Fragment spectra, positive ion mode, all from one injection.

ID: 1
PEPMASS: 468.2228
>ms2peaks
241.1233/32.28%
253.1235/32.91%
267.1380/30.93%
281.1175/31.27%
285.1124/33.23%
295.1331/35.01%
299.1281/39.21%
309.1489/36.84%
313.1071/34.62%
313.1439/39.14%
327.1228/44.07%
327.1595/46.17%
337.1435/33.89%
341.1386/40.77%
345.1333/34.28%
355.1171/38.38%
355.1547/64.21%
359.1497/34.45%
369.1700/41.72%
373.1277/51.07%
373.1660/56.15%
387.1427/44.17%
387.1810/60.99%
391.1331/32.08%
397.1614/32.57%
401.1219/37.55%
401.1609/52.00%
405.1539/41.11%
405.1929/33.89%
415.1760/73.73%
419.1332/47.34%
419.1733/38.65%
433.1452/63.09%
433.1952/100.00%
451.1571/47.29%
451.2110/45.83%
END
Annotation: Likely formula C23H30O9 ([M+NH4]+, ion C23H34NO9+). Retention time: 375 s.

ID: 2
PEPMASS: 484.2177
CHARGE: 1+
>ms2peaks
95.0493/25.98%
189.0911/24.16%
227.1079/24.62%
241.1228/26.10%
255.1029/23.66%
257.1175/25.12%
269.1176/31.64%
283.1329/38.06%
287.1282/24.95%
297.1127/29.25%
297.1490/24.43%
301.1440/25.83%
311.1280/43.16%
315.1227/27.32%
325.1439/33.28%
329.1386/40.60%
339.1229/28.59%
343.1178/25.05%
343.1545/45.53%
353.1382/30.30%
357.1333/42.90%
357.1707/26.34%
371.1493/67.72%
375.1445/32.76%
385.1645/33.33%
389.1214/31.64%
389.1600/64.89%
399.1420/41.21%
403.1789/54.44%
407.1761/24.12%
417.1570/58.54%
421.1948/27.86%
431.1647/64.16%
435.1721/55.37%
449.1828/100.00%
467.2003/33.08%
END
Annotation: Ion formula C23H34NO10+; adduct and structure open. Retention time: 376 s.

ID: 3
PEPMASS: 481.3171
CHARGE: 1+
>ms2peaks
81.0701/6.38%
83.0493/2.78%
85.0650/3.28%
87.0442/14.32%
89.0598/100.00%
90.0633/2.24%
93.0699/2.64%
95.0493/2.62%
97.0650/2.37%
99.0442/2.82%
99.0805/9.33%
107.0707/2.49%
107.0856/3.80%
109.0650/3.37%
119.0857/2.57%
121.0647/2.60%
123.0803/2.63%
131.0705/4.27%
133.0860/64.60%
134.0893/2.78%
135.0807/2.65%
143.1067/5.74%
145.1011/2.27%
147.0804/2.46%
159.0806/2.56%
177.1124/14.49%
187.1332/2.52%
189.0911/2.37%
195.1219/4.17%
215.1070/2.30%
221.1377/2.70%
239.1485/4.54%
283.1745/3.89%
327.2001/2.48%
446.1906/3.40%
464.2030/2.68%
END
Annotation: Fragments with one fitting formula: 143.1067 C8H15O2+, 133.0860 C6H13O3+, 99.0805 C6H11O+, 89.0598 C4H9O2+, 87.0442 C4H7O2+, 81.0701 C6H9+. Often a marker: 133.0860 (polyethylene glycol unit), 89.0598 (polyethylene glycol unit); isomers are possible. Tentative formulas, best first: C27H45O7+ (85% of fragment height). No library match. Retention time: 376 s.

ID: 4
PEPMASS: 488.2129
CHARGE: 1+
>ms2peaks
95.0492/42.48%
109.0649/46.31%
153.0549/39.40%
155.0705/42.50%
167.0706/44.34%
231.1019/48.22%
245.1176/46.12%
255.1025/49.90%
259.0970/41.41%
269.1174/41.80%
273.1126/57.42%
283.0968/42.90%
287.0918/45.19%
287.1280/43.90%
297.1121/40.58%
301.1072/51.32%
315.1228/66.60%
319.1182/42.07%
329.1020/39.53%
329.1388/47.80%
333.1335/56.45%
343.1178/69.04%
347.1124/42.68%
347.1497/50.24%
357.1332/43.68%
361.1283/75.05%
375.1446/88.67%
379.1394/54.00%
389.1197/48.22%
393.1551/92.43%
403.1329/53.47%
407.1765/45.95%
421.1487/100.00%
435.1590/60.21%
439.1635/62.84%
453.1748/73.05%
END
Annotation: Likely formula C22H30O11 ([M+NH4]+, ion C22H34NO11+). Estimated probability 0.76. Retention time: 377 s.
Peaks: m/z 95.0492 C6H7O+ | m/z 109.0649 C7H9O+ | m/z 153.0549 C8H9O3+ | m/z 155.0705 C8H11O3+ | m/z 167.0706 C9H11O3+ | m/z 231.1019 C14H15O3+ | m/z 245.1176 C15H17O3+ | m/z 255.1025 C16H15O3+ | m/z 259.0970 C15H15O4+ | m/z 329.1388 C19H21O5+ | m/z 343.1178 C19H19O6+ | m/z 347.1497 C19H23O6+ | m/z 357.1332 C20H21O6+ | m/z 361.1283 C19H21O7+ | m/z 375.1446 C20H23O7+ | m/z 379.1394 C19H23O8+ | m/z 393.1551 C20H25O8+ | m/z 421.1487 C21H25O9+ | m/z 453.1748 C22H29O10+

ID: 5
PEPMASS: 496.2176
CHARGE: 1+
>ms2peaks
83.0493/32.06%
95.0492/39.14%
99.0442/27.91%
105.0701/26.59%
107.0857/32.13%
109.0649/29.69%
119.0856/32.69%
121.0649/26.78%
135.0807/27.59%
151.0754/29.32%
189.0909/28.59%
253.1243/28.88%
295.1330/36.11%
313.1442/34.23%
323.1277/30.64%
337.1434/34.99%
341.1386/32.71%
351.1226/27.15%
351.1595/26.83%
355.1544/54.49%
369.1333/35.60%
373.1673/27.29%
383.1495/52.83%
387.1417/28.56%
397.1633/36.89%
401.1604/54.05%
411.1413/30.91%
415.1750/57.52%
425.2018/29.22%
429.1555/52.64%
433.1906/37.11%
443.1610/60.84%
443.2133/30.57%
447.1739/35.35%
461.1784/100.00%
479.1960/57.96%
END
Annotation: Likely formula C24H30O10 ([M+NH4]+, ion C24H34NO10+). Estimated probability 0.95. Retention time: 378 s.
Peaks: m/z 83.0493 C5H7O+ | m/z 95.0492 C6H7O+ | m/z 99.0442 C5H7O2+ | m/z 105.0701 C8H9+ | m/z 107.0857 C8H11+ | m/z 109.0649 C7H9O+ | m/z 119.0856 C9H11+ | m/z 121.0649 C8H9O+ | m/z 135.0807 C9H11O+ | m/z 151.0754 C9H11O2+ | m/z 189.0909 C12H13O2+ | m/z 313.1442 C19H21O4+ | m/z 337.1434 C21H21O4+ | m/z 351.1226 C21H19O5+ | m/z 351.1595 C22H23O4+ | m/z 355.1544 C21H23O5+ | m/z 369.1333 C21H21O6+ | m/z 383.1495 C22H23O6+ | m/z 401.1604 C22H25O7+ | m/z 415.1750 C23H27O7+ | m/z 429.1555 C23H25O8+

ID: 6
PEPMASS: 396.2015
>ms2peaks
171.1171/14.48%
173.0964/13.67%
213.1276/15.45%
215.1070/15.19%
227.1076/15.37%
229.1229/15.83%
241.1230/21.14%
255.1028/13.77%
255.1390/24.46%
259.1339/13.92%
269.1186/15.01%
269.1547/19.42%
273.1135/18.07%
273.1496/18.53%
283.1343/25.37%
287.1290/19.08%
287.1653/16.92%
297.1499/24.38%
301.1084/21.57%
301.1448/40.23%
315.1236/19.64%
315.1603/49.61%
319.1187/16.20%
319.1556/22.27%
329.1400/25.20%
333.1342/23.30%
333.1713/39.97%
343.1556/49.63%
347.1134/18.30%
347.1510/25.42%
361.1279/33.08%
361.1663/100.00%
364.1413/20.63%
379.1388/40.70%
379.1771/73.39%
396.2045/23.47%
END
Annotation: Likely formula C20H26O7 ([M+NH4]+, ion C20H30NO7+). Retention time: 384 s.

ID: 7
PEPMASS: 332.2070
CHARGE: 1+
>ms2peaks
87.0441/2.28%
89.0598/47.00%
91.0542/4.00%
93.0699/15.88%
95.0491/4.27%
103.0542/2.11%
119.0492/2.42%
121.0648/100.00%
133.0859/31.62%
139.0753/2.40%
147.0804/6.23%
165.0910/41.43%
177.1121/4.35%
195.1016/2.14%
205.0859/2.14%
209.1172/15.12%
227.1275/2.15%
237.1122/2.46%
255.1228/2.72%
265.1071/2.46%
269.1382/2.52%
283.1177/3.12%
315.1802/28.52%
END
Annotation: Likely 2-[2-[2-[2-(2-phenoxyethoxy)ethoxy]ethoxy]ethoxy]ethanol, OCCOCCOCCOCCOCCOc1ccccc1 (C16H26O6, [M+NH4]+). Estimated probability 0.76. Retention time: 390 s.
Structure candidates for C16H26O6 [M+NH4]+, most likely first: 2-[2-[2-[2-(2-phenoxyethoxy)ethoxy]ethoxy]ethoxy]ethanol, OCCOCCOCCOCCOCCOc1ccccc1, p=76% | something else, p=24%
Peaks: m/z 89.0598 C4H9O2+ | m/z 93.0699 C7H9+ | m/z 95.0491 C6H7O+ | m/z 121.0648 C8H9O+ | m/z 133.0859 C6H13O3+ | m/z 147.0804 C10H11O+ | m/z 165.0910 C10H13O2+ | m/z 177.1121 C8H17O4+ | m/z 315.1802 C16H27O6+

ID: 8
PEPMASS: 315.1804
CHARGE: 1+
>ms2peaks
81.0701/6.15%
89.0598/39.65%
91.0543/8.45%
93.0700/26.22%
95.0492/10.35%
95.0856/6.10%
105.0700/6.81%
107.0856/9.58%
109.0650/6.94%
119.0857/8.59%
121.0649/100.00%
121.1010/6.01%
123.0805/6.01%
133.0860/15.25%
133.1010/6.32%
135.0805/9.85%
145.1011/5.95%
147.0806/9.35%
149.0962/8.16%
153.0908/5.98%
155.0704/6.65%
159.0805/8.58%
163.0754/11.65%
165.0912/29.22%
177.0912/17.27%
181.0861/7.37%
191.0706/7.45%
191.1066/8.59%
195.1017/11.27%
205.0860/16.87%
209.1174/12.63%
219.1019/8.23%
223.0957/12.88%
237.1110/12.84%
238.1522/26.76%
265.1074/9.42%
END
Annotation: [M+H]+ of C16H26O6; a weak lead is 2-[2-[2-[2-(2-phenoxyethoxy)ethoxy]ethoxy]ethoxy]ethanol, OCCOCCOCCOCCOCCOc1ccccc1 or something close to it. This scan alone may not settle the call. Estimated probability 0.50. Retention time: 392 s.
Structure candidates for C16H26O6 [M+H]+, most likely first: 2-[2-[2-[2-(2-phenoxyethoxy)ethoxy]ethoxy]ethoxy]ethanol, OCCOCCOCCOCCOCCOc1ccccc1, p=34% | 2,5,8,11,14,17-hexaoxabicyclo[16.4.0]docosa-19,21-diene, C1=CC2OCCOCCOCCOCCOCCOC2C=C1, p=3% | something else, p=63%
Peaks: m/z 81.0701 C6H9+ | m/z 89.0598 C4H9O2+ | m/z 91.0543 C7H7+ | m/z 93.0700 C7H9+ | m/z 95.0492 C6H7O+ | m/z 95.0856 C7H11+ | m/z 105.0700 C8H9+ | m/z 107.0856 C8H11+ | m/z 109.0650 C7H9O+ | m/z 119.0857 C9H11+ | m/z 121.0649 C8H9O+ | m/z 121.1010 C9H13+ | m/z 123.0805 C8H11O+ | m/z 133.0860 C6H13O3+ | m/z 133.1010 C10H13+ | m/z 135.0805 C9H11O+ | m/z 145.1011 C11H13+ | m/z 147.0806 C10H11O+ | m/z 149.0962 C10H13O+ | m/z 153.0908 C9H13O2+ | m/z 155.0704 C8H11O3+ | m/z 159.0805 C11H11O+ | m/z 163.0754 C10H11O2+ | m/z 165.0912 C10H13O2+ | m/z 181.0861 C10H13O3+ | m/z 195.1017 C11H15O3+ | m/z 209.1174 C12H17O3+ | m/z 219.1019 C13H15O3+

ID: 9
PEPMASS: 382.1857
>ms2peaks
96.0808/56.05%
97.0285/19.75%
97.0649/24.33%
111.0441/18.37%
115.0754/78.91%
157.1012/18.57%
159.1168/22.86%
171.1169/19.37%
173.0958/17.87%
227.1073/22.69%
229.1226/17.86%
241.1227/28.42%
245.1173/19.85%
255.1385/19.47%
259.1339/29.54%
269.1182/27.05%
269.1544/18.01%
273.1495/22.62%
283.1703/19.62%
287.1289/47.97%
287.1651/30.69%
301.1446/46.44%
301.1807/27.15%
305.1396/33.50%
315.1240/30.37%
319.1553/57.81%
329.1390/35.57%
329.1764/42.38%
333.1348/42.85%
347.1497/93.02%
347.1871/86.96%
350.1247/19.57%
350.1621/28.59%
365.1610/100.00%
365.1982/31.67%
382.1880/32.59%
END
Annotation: Ion formula C19H28NO7+; adduct and structure open. Estimated probability 0.99. Retention time: 397 s.
Peaks: m/z 97.0285 C5H5O2+ | m/z 97.0649 C6H9O+ | m/z 111.0441 C6H7O2+ | m/z 115.0754 C6H11O2+ | m/z 157.1012 C12H13+ | m/z 159.1168 C12H15+ | m/z 171.1169 C13H15+ | m/z 173.0958 C12H13O+ | m/z 229.1226 C15H17O2+ | m/z 241.1227 C16H17O2+ | m/z 245.1173 C15H17O3+ | m/z 255.1385 C17H19O2+ | m/z 259.1339 C16H19O3+ | m/z 269.1182 C17H17O3+ | m/z 269.1544 C18H21O2+ | m/z 273.1495 C17H21O3+ | m/z 287.1289 C17H19O4+ | m/z 287.1651 C18H23O3+ | m/z 301.1446 C18H21O4+ | m/z 305.1396 C17H21O5+ | m/z 315.1240 C18H19O5+ | m/z 329.1390 C19H21O5+ | m/z 347.1497 C19H23O6+ | m/z 382.1880 C19H28NO7+ precursor

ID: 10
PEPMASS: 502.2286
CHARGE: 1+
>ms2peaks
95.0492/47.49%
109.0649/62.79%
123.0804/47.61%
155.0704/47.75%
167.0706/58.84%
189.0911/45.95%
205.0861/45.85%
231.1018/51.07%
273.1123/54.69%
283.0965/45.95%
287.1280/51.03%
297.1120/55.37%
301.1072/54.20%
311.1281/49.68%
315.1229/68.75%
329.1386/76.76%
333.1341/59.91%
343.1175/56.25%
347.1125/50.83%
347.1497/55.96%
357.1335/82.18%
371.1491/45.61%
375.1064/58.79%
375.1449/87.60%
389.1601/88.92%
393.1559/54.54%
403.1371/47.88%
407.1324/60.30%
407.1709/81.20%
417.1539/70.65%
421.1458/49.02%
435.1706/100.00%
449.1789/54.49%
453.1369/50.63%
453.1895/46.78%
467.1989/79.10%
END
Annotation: Tentative composition C23H36NO11+. This scan alone may not settle the call. Retention time: 399 s.

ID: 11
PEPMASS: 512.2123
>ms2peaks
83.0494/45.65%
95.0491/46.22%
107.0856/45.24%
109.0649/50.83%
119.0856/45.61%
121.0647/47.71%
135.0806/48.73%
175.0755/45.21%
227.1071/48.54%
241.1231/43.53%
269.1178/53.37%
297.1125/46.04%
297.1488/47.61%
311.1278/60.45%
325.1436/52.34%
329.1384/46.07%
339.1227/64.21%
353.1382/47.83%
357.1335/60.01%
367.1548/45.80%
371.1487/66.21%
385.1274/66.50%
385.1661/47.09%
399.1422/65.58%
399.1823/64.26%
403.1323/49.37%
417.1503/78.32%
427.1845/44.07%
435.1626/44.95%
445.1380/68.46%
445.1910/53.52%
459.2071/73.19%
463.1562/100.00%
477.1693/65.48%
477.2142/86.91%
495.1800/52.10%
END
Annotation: Ion formula C24H34NO11+; adduct and structure open. Estimated probability 0.99. Retention time: 399 s.
Peaks: m/z 83.0494 C5H7O+ | m/z 95.0491 C6H7O+ | m/z 107.0856 C8H11+ | m/z 109.0649 C7H9O+ | m/z 119.0856 C9H11+ | m/z 121.0647 C8H9O+ | m/z 135.0806 C9H11O+ | m/z 175.0755 C11H11O2+ | m/z 227.1071 C15H15O2+ | m/z 241.1231 C16H17O2+ | m/z 269.1178 C17H17O3+ | m/z 297.1488 C19H21O3+ | m/z 329.1384 C19H21O5+ | m/z 353.1382 C21H21O5+ | m/z 367.1548 C22H23O5+ | m/z 371.1487 C21H23O6+ | m/z 385.1274 C21H21O7+ | m/z 385.1661 C22H25O6+ | m/z 427.1845 C20H29NO9+•

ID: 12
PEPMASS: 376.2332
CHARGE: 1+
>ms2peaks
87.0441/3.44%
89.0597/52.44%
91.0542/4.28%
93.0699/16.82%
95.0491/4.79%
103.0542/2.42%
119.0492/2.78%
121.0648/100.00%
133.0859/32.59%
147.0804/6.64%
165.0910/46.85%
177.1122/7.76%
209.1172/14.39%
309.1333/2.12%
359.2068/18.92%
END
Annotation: Likely OCCOCCOCCOCCOCCOCCOc1ccccc1 (C18H30O7, [M+NH4]+). Estimated probability 0.78. Retention time: 400 s.
Structure candidates for C18H30O7 [M+NH4]+, most likely first: OCCOCCOCCOCCOCCOCCOc1ccccc1, p=78% | something else, p=22%
Peaks: m/z 89.0597 C4H9O2+ | m/z 91.0542 C7H7+ | m/z 93.0699 C7H9+ | m/z 95.0491 C6H7O+ | m/z 121.0648 C8H9O+ | m/z 133.0859 C6H13O3+ | m/z 147.0804 C10H11O+ | m/z 165.0910 C10H13O2+ | m/z 177.1122 C8H17O4+ | m/z 359.2068 C18H31O7+

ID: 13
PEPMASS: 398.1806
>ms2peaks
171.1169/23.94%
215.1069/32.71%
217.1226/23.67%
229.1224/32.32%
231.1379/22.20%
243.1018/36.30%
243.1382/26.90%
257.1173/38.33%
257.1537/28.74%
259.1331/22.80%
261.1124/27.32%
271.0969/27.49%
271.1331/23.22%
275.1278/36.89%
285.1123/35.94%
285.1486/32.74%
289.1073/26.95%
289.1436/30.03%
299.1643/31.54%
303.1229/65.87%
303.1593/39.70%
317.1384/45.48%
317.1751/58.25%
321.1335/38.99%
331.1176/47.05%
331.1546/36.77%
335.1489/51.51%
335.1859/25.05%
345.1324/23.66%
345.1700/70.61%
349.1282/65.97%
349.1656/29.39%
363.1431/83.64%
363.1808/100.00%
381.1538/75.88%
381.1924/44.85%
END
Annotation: Likely formula C19H24O8 ([M+NH4]+, ion C19H28NO8+). Estimated probability 0.97. Retention time: 400 s.
Peaks: m/z 171.1169 C13H15+ | m/z 215.1069 C14H15O2+ | m/z 217.1226 C14H17O2+ | m/z 229.1224 C15H17O2+ | m/z 231.1379 C15H19O2+ | m/z 243.1382 C16H19O2+ | m/z 257.1173 C16H17O3+ | m/z 257.1537 C17H21O2+ | m/z 259.1331 C16H19O3+ | m/z 261.1124 C15H17O4+ | m/z 271.0969 C16H15O4+ | m/z 271.1331 C17H19O3+ | m/z 275.1278 C16H19O4+ | m/z 285.1123 C17H17O4+ | m/z 285.1486 C18H21O3+ | m/z 289.1073 C16H17O5+ | m/z 289.1436 C17H21O4+ | m/z 303.1229 C17H19O5+ | m/z 303.1593 C18H23O4+ | m/z 317.1384 C18H21O5+ | m/z 321.1335 C17H21O6+ | m/z 331.1176 C18H19O6+ | m/z 335.1489 C18H23O6+ | m/z 345.1324 C19H21O6+ | m/z 349.1282 C18H21O7+ | m/z 363.1431 C19H23O7+ | m/z 381.1538 C19H25O8+

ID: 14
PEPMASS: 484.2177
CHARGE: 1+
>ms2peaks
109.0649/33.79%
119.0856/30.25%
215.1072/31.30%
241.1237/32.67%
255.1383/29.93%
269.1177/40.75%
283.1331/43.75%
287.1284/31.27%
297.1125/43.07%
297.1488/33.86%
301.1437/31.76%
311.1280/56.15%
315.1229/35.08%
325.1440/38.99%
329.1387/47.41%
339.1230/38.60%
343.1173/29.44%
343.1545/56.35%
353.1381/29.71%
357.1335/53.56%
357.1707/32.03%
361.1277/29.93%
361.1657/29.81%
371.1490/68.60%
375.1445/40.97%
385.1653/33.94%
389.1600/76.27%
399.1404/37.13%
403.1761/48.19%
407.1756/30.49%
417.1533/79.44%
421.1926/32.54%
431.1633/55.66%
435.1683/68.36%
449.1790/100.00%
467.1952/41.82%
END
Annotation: Likely formula C23H30O10 ([M+NH4]+, ion C23H34NO10+). Estimated probability 0.95. Retention time: 401 s.
Peaks: m/z 109.0649 C7H9O+ | m/z 119.0856 C9H11+ | m/z 215.1072 C14H15O2+ | m/z 255.1383 C17H19O2+ | m/z 287.1284 C17H19O4+ | m/z 301.1437 C18H21O4+ | m/z 325.1440 C20H21O4+ | m/z 339.1230 C20H19O5+ | m/z 343.1545 C20H23O5+ | m/z 353.1381 C21H21O5+ | m/z 357.1335 C20H21O6+ | m/z 357.1707 C21H25O5+ | m/z 361.1657 C20H25O6+ | m/z 371.1490 C21H23O6+ | m/z 375.1445 C20H23O7+ | m/z 385.1653 C22H25O6+ | m/z 389.1600 C21H25O7+ | m/z 403.1761 C22H27O7+

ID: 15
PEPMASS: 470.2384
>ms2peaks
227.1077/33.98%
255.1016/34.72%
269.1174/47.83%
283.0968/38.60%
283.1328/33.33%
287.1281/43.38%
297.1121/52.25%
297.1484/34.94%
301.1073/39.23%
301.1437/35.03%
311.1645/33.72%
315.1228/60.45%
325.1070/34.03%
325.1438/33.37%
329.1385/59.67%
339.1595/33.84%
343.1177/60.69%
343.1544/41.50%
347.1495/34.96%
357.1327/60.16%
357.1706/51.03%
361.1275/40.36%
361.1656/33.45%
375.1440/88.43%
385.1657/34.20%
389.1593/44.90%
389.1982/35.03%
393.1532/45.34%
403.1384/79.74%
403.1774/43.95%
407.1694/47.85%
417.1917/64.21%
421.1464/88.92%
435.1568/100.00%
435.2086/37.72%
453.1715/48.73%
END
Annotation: Likely formula C23H32O9 ([M+NH4]+, ion C23H36NO9+). Much of the strong signal is not assigned to this ion. Retention time: 402 s.

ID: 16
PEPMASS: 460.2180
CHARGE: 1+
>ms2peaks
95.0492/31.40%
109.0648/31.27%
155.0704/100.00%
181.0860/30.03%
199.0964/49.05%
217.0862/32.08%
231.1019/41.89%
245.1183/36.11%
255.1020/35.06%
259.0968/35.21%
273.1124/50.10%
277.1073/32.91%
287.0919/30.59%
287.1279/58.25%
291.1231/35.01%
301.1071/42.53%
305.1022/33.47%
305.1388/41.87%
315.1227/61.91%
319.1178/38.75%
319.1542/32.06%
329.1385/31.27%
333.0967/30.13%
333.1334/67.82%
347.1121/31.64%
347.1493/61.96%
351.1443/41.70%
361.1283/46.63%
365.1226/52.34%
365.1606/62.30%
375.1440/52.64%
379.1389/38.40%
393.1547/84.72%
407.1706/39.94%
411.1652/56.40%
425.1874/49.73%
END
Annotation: Likely formula C21H30O10 ([M+NH4]+, ion C21H34NO10+). Estimated probability 0.87. Retention time: 402 s.
Peaks: m/z 95.0492 C6H7O+ | m/z 109.0648 C7H9O+ | m/z 155.0704 C8H11O3+ | m/z 181.0860 C10H13O3+ | m/z 199.0964 C10H15O4+ | m/z 217.0862 C13H13O3+ | m/z 231.1019 C14H15O3+ | m/z 245.1183 C15H17O3+ | m/z 315.1227 C18H19O5+ | m/z 319.1542 C18H23O5+ | m/z 329.1385 C19H21O5+ | m/z 333.1334 C18H21O6+ | m/z 347.1121 C18H19O7+ | m/z 347.1493 C19H23O6+ | m/z 351.1443 C18H23O7+ | m/z 361.1283 C19H21O7+ | m/z 365.1226 C18H21O8+ | m/z 365.1606 C19H25O7+ | m/z 375.1440 C20H23O7+ | m/z 379.1389 C19H23O8+ | m/z 393.1547 C20H25O8+ | m/z 407.1706 C21H27O8+ | m/z 411.1652 C20H27O9+

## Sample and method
Source given for the study: environmental samples
Mass spectrometer: Q Exactive
Preparation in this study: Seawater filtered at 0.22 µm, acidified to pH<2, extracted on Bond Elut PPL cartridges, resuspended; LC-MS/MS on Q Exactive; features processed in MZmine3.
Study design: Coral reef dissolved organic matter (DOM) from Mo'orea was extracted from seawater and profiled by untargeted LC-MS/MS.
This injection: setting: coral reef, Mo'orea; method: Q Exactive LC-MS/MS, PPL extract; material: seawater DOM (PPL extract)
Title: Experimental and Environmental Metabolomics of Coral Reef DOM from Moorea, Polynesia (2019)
